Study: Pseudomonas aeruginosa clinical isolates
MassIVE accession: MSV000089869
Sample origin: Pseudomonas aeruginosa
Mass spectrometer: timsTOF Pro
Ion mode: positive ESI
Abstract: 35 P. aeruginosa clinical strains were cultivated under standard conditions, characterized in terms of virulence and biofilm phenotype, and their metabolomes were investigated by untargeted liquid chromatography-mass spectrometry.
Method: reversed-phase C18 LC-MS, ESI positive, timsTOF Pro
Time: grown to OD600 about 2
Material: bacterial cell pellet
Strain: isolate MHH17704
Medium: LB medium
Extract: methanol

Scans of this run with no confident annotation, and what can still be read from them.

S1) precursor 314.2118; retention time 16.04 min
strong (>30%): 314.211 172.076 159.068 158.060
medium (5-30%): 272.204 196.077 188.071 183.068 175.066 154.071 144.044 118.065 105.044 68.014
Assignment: Likely formula C20H27NO2 ([M+H]+, ion C20H28NO2+).
Candidates for C20H27NO2 [M+H]+, with the chance of each: 1-hydroxy-2-[(Z)-undec-4-enyl]quinolin-4-one, CCCCCCC=CCCCc1cc(=O)c2ccccc2n1O (0.15); 2-((Z)-undec-4'-enyl)-4-hydroxyquinoline N-oxide, CCCCCCC=CCCCc1cc(O)c2ccccc2[n+]1[O-] (0.09); something else (0.76)
Peaks: m/z 68.014 C3H2NO+; m/z 118.065 C8H8N+; m/z 144.044 C9H6NO+; m/z 158.060 C10H8NO+; m/z 159.068 C10H9NO+•; m/z 172.076 C11H10NO+; m/z 183.068 C12H9NO+•; m/z 188.071 C11H10NO2+; m/z 314.211 precursor

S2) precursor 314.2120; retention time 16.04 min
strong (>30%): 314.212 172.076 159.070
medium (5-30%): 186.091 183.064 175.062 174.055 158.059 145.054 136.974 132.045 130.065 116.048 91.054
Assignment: Tentative composition C20H28NO2+.

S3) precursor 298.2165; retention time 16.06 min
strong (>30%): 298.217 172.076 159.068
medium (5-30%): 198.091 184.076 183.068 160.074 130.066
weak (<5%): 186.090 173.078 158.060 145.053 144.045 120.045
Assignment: Tentative formulas, best first: C20H28NO+ (score 0.88, explains 58%). The first would be C20H27NO as [M+H]+. Assuming C20H28NO+: assigned ions: 198.091 C13H12NO+, 184.076 C12H10NO+, 172.076 C11H10NO+, 158.060 C10H8NO+, 144.045 C9H6NO+, 130.066 C9H8N+, 120.045 C7H6NO+.

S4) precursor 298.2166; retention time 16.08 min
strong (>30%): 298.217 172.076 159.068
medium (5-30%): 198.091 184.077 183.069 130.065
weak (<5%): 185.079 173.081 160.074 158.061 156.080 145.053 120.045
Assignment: Tentative formulas, best first: C20H28NO+ (score 0.91, explains 59%). The first would be C20H27NO as [M+H]+. Assuming C20H28NO+: assigned ions: 198.091 C13H12NO+, 184.077 C12H10NO+, 172.076 C11H10NO+, 158.061 C10H8NO+, 156.080 C11H10N+, 130.065 C9H8N+, 120.045 C7H6NO+.

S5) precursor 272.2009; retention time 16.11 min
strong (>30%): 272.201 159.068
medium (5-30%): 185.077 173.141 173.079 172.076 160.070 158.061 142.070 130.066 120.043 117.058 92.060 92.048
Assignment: Likely formula C18H25NO ([M+H]+, ion C18H26NO+). This scan alone may not settle the call.
Candidates for C18H25NO [M+H]+, with the chance of each: 2-Nonylquinolin-4(1h)-One, CCCCCCCCCc1cc(=O)c2ccccc2[nH]1 (0.12); something else (0.88)
Peaks: m/z 130.066 C9H8N+; m/z 158.061 C10H8NO+; m/z 159.068 C10H9NO+•; m/z 172.076 C11H10NO+; m/z 272.201 precursor

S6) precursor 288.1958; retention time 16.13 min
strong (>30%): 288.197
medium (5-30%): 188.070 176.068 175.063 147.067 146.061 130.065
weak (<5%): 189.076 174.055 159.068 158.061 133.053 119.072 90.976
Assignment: Composition C18H26NO2+; not identified further. This scan alone may not settle the call.
Peaks: m/z 119.072 C8H9N+•; m/z 130.065 C9H8N+; m/z 146.061 C9H8NO+; m/z 147.067 C9H9NO+•; m/z 159.068 C10H9NO+•; m/z 174.055 C10H8NO2+; m/z 175.063 C10H9NO2+•; m/z 188.070 C11H10NO2+; m/z 288.197 precursor

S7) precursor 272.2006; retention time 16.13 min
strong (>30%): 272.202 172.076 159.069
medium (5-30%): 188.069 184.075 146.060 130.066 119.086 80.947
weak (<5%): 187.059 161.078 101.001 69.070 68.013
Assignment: Likely 2-Nonylquinolin-4(1h)-One, CCCCCCCCCc1cc(=O)c2ccccc2[nH]1 (C18H25NO, [M+H]+).
Candidates for C18H25NO [M+H]+, with the chance of each: 2-Nonylquinolin-4(1h)-One, CCCCCCCCCc1cc(=O)c2ccccc2[nH]1 (0.70); something else (0.30)
Peaks: m/z 68.013 C3H2NO+; m/z 69.070 C5H9+; m/z 119.086 C9H11+; m/z 130.066 C9H8N+; m/z 146.060 C9H8NO+; m/z 159.069 C10H9NO+•; m/z 172.076 C11H10NO+; m/z 272.202 precursor

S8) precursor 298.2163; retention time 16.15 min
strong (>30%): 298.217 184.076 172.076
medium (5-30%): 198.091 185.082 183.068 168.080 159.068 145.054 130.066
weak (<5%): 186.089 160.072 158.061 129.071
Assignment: Tentative formulas, best first: C20H28NO+ (score 0.85, explains 61%). The first would be C20H27NO as [M+H]+. Assuming C20H28NO+: peaks explained: 198.091 C13H12NO+, 184.076 C12H10NO+, 172.076 C11H10NO+, 130.066 C9H8N+, 129.071 C10H9+.

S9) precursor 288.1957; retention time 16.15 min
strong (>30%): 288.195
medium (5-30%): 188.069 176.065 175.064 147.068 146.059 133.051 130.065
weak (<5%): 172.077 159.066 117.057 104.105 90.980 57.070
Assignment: Composition C18H26NO2+; not identified further. This scan alone may not settle the call.

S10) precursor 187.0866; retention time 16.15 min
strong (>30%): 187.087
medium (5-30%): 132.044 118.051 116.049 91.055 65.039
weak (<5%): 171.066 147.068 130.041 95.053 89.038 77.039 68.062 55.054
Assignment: Likely formula C11H10N2O ([M+H]+, ion C11H11N2O+).
Candidates for C11H10N2O [M+H]+, with the chance of each: 6-hydroxy-1-methylindole-3-acetonitrile, Cn1cc(CC#N)c2ccc(O)cc21 (0.08); 3-(2-methyl-1,3-benzoxazol-5-yl)propanenitrile, Cc1nc2cc(CCC#N)ccc2o1 (0.04); something else (0.88)
Peaks: m/z 55.054 C4H7+; m/z 65.039 C5H5+; m/z 77.039 C6H5+; m/z 89.038 C7H5+ loss of C4H6N2O; m/z 116.049 C8H6N+ loss of C3H5NO; m/z 130.041 C9H6O+•; m/z 147.068 C9H9NO+•; m/z 187.087 precursor

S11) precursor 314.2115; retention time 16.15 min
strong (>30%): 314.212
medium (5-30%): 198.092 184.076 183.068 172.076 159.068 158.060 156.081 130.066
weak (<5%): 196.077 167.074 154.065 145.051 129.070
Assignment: Low-mass fragments fit 156.081 C11H10N+, 130.066 C9H8N+, 129.070 C10H9+. Possible markers: 130.066 (indole methylene).

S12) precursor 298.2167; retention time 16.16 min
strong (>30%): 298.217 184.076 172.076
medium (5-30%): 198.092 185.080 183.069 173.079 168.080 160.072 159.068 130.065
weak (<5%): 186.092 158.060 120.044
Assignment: Tentative formulas, best first: C20H28NO+ (score 0.88, explains 57%). The first would be C20H27NO as [M+H]+. Assuming C20H28NO+: peaks explained: 198.092 C13H12NO+, 186.092 C12H12NO+, 184.076 C12H10NO+, 172.076 C11H10NO+, 168.080 C12H10N+, 158.060 C10H8NO+, 130.065 C9H8N+, 120.044 C7H6NO+.

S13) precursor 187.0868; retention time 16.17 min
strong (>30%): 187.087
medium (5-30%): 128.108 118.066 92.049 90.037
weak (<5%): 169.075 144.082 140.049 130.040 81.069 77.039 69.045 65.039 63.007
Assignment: Likely formula C11H10N2O ([M+H]+, ion C11H11N2O+).
Candidates for C11H10N2O [M+H]+, with the chance of each: Deoxyvasicinone, O=c1c2ccccc2nc2n1CCC2 (0.34); 4-indazol-1-ylbut-3-en-2-one, CC(=O)C=Cn1ncc2ccccc21 (0.07); 1,3-dihydro-[1,4]oxazepino[4,3-a]benzimidazole, C1=Cn2c(nc3ccccc32)COC1 (0.04); something else (0.55)
Peaks: m/z 65.039 C5H5+; m/z 69.045 C3H5N2+; m/z 77.039 C6H5+; m/z 92.049 C6H6N+ loss of C5H5NO; m/z 118.066 C8H8N+ loss of C3H3NO; m/z 140.049 C10H6N+ loss of CH5NO; m/z 144.082 C10H10N+ loss of HNCO; m/z 187.087 precursor

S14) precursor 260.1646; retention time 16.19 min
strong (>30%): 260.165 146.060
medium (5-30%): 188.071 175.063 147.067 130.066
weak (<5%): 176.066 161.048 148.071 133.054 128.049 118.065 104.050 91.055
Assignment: Likely 2-heptyl-3-hydroxy-4(1H)-Quinolone, CCCCCCCc1nc2ccccc2c(O)c1O (C16H21NO2, [M+H]+).
Candidates for C16H21NO2 [M+H]+, with the chance of each: 2-heptyl-3-hydroxy-4(1H)-Quinolone, CCCCCCCc1nc2ccccc2c(O)c1O (0.70); something else (0.30)
Peaks: m/z 91.055 C7H7+; m/z 104.050 C7H6N+; m/z 118.065 C8H8N+; m/z 128.049 C9H6N+; m/z 130.066 C9H8N+; m/z 146.060 C9H8NO+; m/z 147.067 C9H9NO+•; m/z 175.063 C10H9NO2+•; m/z 188.071 C11H10NO2+ loss of C5H12; m/z 260.165 precursor

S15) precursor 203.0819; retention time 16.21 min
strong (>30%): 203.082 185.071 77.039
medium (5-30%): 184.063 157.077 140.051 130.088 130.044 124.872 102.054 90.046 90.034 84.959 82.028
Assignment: [M+H]+ of C11H10N2O2; best candidate, uncertain: Vasicinone, O=c1c2ccccc2nc2n1CCC2O. Class: Diazanaphthalenes.
Candidates for C11H10N2O2 [M+H]+, with the chance of each: Vasicinone, O=c1c2ccccc2nc2n1CCC2O (0.56); something else (0.44)
Peaks: m/z 77.039 C6H5+; m/z 82.028 C4H4NO+; m/z 90.034 C6H4N+; m/z 90.046 C7H6+•; m/z 157.077 C10H9N2+ loss of CH2O2; m/z 184.063 C11H8N2O+•; m/z 185.071 C11H9N2O+ loss of H2O; m/z 203.082 precursor

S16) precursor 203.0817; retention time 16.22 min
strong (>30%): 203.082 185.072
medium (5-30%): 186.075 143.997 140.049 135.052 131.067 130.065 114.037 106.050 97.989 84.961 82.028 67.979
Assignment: Likely Vasicinone, O=c1c2ccccc2nc2n1CCC2O (C11H10N2O2, [M+H]+). This scan alone may not settle the call.
Candidates for C11H10N2O2 [M+H]+, with the chance of each: Vasicinone, O=c1c2ccccc2nc2n1CCC2O (0.82); something else (0.18)
Peaks: m/z 82.028 C4H4NO+; m/z 130.065 C9H8N+ loss of C2H3NO2; m/z 140.049 C10H6N+ loss of CH5NO2; m/z 185.072 C11H9N2O+ loss of H2O; m/z 203.082 precursor

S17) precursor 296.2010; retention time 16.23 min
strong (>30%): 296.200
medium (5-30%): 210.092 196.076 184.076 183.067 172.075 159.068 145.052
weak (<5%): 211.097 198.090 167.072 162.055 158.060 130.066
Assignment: Low-mass fragments fit 130.066 C9H8N+.

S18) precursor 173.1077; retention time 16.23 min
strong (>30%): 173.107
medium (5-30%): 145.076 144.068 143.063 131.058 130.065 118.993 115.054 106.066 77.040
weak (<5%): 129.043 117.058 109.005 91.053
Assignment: Tentative composition C11H13N2+.
Peaks: m/z 106.066 C7H8N+ loss of C4H5N; m/z 115.054 C9H7+ loss of C2H6N2; m/z 117.058 C8H7N+•; m/z 130.065 C9H8N+ loss of C2H5N; m/z 144.068 C9H8N2+•; m/z 145.076 C9H9N2+ loss of C2H4; m/z 173.107 precursor

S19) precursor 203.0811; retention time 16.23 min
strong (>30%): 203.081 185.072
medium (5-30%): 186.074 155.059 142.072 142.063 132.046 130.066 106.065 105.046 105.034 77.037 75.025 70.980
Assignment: Likely Vasicinone, O=c1c2ccccc2nc2n1CCC2O (C11H10N2O2, [M+H]+). This scan alone may not settle the call.
Candidates for C11H10N2O2 [M+H]+, with the chance of each: Vasicinone, O=c1c2ccccc2nc2n1CCC2O (0.82); something else (0.18)
Peaks: m/z 105.034 C7H5O+ loss of C4H6N2O; m/z 105.046 C6H5N2+ loss of C5H6O2; m/z 106.065 C7H8N+ loss of C4H3NO2; m/z 130.066 C9H8N+ loss of C2H3NO2; m/z 132.046 C8H6NO+ loss of C3H5NO; m/z 185.072 C11H9N2O+ loss of H2O; m/z 203.081 precursor

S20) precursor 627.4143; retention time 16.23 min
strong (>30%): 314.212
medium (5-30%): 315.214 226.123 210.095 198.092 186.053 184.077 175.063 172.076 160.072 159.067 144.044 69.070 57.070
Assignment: Possibly a dimer of the ion at 314.212. Low-mass fragments fit 159.067 C8H7N4+, 69.070 C5H9+, 57.070 C4H9+.

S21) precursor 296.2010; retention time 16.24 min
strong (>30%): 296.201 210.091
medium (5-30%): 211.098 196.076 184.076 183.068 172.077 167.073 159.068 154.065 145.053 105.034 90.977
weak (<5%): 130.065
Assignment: Tentative composition C20H26NO+. Class: Quinolines and derivatives.
Peaks: m/z 105.034 C7H5O+; m/z 130.065 C9H8N+; m/z 145.053 C9H7NO+•; m/z 154.065 C11H8N+; m/z 159.068 C10H9NO+•; m/z 167.073 C12H9N+•; m/z 172.077 C11H10NO+; m/z 183.068 C12H9NO+•; m/z 184.076 C12H10NO+; m/z 196.076 C13H10NO+; m/z 210.091 C14H12NO+ loss of C6H14; m/z 296.201 precursor

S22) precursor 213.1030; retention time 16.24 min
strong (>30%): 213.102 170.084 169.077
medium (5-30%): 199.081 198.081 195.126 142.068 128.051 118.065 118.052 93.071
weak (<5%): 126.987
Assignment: Likely Harmine, COc1ccc2c(c1)[nH]c1c(C)nccc12 (C13H12N2O, [M+H]+). This scan alone may not settle the call.
Candidates for C13H12N2O [M+H]+, with the chance of each: Harmine, COc1ccc2c(c1)[nH]c1c(C)nccc12 (0.74); something else (0.26)
Peaks: m/z 118.065 C8H8N+ loss of C5H5NO; m/z 169.077 C11H9N2+ loss of C2H4O; m/z 170.084 C11H10N2+•; m/z 213.102 precursor

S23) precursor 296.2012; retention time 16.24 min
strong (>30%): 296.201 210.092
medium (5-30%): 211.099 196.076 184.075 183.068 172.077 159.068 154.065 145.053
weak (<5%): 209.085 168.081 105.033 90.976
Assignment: No confident match or formula.

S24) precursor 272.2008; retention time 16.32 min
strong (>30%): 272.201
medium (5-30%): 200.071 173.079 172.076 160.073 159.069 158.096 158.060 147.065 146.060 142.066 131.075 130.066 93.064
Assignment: Likely formula C18H25NO ([M+H]+, ion C18H26NO+).

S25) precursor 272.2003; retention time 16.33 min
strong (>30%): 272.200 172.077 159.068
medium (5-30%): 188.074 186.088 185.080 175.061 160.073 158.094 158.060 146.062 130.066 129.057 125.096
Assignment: Likely formula C18H25NO ([M+H]+, ion C18H26NO+). This scan alone may not settle the call.
Candidates for C18H25NO [M+H]+, with the chance of each: 2-Nonylquinolin-4(1h)-One, CCCCCCCCCc1cc(=O)c2ccccc2[nH]1 (0.12); something else (0.88)
Peaks: m/z 125.096 C8H13O+; m/z 129.057 C9H7N+•; m/z 130.066 C9H8N+; m/z 158.060 C10H8NO+; m/z 159.068 C10H9NO+•; m/z 172.077 C11H10NO+; m/z 272.200 precursor

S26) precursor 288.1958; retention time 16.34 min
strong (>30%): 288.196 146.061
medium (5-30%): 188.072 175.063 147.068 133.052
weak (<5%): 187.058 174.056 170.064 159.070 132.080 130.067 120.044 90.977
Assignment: Composition C18H26NO2+; not identified further. This scan alone may not settle the call.
Peaks: m/z 120.044 C7H6NO+; m/z 133.052 C8H7NO+•; m/z 146.061 C9H8NO+; m/z 147.068 C9H9NO+•; m/z 174.056 C10H8NO2+; m/z 175.063 C10H9NO2+•; m/z 188.072 C11H10NO2+; m/z 288.196 precursor

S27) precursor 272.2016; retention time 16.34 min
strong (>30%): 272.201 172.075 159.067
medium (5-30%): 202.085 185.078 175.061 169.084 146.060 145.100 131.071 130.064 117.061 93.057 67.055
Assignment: Likely formula C18H25NO ([M+H]+, ion C18H26NO+).

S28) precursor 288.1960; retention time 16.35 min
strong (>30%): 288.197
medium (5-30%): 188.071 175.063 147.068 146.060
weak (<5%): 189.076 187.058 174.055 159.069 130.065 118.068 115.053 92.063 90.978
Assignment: Composition C18H26NO2+; not identified further. This scan alone may not settle the call.
Peaks: m/z 115.053 C9H7+; m/z 130.065 C9H8N+; m/z 146.060 C9H8NO+; m/z 147.068 C9H9NO+•; m/z 174.055 C10H8NO2+; m/z 175.063 C10H9NO2+•; m/z 188.071 C11H10NO2+; m/z 288.197 precursor

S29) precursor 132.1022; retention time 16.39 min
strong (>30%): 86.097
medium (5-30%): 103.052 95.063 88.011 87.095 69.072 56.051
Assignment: Likely Isoleucine, CCC(C)C(N)C(=O)O or a close isomer (C6H13NO2, [M+H]+). This scan alone may not settle the call.
Candidates for C6H13NO2 [M+H]+, with the chance of each: Isoleucine, CCC(C)C(N)C(=O)O (0.75); something else (0.25)
Peaks: m/z 86.097 C5H12N+ loss of CH2O2
